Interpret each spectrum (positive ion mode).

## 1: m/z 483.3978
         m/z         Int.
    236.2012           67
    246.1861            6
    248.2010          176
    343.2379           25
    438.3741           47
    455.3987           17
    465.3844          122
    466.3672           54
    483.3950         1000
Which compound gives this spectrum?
Composition C31H51N2O2+; not identified further. A better scan would help confirm this. It comes off at 82.4 min.

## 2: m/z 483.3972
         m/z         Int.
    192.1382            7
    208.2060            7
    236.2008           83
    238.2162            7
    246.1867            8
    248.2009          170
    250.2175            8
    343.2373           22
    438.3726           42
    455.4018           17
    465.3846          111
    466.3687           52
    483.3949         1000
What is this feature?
Composition C31H51N2O2+; not identified further. A better scan would help confirm this. It comes off at 82.4 min.

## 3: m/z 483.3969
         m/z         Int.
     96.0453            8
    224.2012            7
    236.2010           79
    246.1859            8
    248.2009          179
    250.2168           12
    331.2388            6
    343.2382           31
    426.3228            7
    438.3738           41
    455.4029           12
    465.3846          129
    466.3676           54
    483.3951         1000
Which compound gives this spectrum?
Composition C31H51N2O2+; not identified further. A better scan would help confirm this. It comes off at 82.4 min.

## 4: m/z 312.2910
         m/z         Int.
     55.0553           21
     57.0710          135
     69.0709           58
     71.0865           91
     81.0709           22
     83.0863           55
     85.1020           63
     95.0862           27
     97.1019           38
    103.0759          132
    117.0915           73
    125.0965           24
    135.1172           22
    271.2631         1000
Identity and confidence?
Peaks explained: 103.0759 C5H11O2+, 57.0710 C4H9+. Best ion formula, uncertain: C19H38NO2+. It comes off at 82.5 min.

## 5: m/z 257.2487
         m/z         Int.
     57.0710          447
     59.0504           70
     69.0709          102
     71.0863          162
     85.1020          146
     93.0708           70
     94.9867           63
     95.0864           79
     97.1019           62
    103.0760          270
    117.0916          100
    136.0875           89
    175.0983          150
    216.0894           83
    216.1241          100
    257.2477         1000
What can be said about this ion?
Ion C16H33O2+, likely [M+H]+ of C16H32O2; structure open. It comes off at 82.5 min.
Ranked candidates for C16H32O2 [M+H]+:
- Palmitic acid, CCCCCCCCCCCCCCCC(=O)O 11%
- Methyl pentadecanoate, CCCCCCCCCCCCCCC(=O)OC 11%
- something else 78%

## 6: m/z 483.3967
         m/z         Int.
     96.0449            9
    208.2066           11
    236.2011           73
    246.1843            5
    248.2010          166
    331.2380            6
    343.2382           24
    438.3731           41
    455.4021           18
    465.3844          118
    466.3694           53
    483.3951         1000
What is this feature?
Precursor loses CO to 455.4021. Composition C31H51N2O2+; not identified further. A better scan would help confirm this. It comes off at 82.5 min.

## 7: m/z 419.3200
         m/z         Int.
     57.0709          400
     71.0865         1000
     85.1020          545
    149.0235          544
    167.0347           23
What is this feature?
By mass alone: 85.1020 C6H13+, 71.0865 C5H11+. Formula: undetermined. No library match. It comes off at 82.5 min.

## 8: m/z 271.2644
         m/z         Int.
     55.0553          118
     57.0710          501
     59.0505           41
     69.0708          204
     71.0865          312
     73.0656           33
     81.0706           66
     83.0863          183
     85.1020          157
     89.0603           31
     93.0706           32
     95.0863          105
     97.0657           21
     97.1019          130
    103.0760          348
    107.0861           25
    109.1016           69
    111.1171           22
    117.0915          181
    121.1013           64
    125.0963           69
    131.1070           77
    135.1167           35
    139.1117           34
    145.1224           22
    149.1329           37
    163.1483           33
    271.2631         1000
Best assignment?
By mass alone: 103.0760 C5H11O2+, 71.0865 C5H11+, 69.0708 C5H9+. Formula: undetermined. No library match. It comes off at 82.5 min.

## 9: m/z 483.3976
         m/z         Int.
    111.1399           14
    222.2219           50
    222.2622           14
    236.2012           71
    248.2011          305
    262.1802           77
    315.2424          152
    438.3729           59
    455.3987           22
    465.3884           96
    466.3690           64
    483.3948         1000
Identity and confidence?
Precursor loses H2O to 465.3884. Best ion formula, uncertain: C31H51N2O2+. A better scan would help confirm this. It comes off at 82.5 min.

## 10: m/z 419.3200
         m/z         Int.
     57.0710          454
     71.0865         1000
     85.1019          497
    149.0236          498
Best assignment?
By mass alone: 85.1019 C6H13+, 71.0865 C5H11+. Formula: undetermined. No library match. It comes off at 82.5 min.

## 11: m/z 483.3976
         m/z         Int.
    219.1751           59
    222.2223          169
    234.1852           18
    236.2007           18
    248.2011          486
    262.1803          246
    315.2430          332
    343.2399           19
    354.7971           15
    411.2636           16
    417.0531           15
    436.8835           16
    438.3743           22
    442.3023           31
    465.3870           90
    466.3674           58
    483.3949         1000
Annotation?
Precursor loses H2O to 465.3870. Best ion formula, uncertain: C31H51N2O2+. A better scan would help confirm this. It comes off at 82.6 min.

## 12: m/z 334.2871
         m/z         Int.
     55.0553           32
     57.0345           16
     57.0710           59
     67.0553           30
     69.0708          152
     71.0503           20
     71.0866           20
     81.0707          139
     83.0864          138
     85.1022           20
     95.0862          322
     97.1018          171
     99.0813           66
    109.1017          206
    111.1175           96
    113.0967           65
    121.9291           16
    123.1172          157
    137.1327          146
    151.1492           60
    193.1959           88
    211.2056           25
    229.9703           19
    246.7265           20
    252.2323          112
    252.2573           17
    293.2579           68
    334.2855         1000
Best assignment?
Fragments: 109.1017 C8H13+, 97.1018 C7H13+, 95.0862 C7H11+. Best ion formula, uncertain: C20H36N3O+. It comes off at 82.6 min.
Ranked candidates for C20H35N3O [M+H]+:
- CC(=O)CCCCCCCCCCCCN(CCC#N)CCC#N (in silico) 11%
- something else 89%

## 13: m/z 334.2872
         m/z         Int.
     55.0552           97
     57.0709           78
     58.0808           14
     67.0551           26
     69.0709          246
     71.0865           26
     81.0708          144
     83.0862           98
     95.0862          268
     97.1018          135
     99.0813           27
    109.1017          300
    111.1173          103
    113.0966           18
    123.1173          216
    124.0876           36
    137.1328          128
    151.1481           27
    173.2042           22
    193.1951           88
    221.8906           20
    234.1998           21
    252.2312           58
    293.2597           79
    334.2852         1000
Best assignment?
By mass alone: 123.1173 C9H15+, 109.1017 C8H13+, 95.0862 C7H11+. Formula: undetermined. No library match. It comes off at 82.7 min.

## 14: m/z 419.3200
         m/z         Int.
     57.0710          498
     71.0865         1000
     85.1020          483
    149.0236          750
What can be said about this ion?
By mass alone: 85.1020 C6H13+, 71.0865 C5H11+. Formula: undetermined. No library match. It comes off at 82.7 min.

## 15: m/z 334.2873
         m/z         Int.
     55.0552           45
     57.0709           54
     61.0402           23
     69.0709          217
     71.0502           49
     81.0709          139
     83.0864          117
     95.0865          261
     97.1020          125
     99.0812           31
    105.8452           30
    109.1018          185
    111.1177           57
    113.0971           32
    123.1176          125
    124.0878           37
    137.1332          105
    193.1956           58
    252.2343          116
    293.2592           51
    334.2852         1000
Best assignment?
Fragment formulas: 109.1018 C8H13+, 95.0865 C7H11+, 81.0709 C6H9+, 69.0709 C5H9+. Best ion formula, uncertain: C20H36N3O+. It comes off at 82.7 min.
Ranked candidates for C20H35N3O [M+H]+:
- CC(=O)CCCCCCCCCCCCN(CCC#N)CCC#N (in silico) 11%
- something else 89%

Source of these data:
Source: Streptomyces coelicolor
MS platform: Diones UltiMate 3000
Preparation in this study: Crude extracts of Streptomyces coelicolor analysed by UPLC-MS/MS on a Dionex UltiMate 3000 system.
Title: Streptomyces data August 2019
